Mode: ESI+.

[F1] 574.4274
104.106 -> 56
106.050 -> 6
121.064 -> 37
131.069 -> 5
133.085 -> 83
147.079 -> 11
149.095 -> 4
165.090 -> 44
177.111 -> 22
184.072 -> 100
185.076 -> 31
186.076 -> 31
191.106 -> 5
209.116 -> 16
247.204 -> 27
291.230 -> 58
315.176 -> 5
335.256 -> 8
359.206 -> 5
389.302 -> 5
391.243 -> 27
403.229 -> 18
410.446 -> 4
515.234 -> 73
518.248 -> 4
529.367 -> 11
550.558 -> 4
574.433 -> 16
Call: By mass alone: 133.085 C6H13O3+, 131.069 C6H11O3+, 121.064 C8H9O+, 106.050 C3H8NO3+, 104.106 C5H14NO+. Often a marker: 133.085 (polyethylene glycol unit), 104.106 (choline); isomers are possible. Formula: undetermined. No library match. tR 16.0 min.

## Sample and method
Sample origin: Mus musculus
Sample: method: LC-MS/MS lipidomics, HSS T3 column, Velos Orbitrap, positive mode; strain: C57BL/6J; material: lung
Data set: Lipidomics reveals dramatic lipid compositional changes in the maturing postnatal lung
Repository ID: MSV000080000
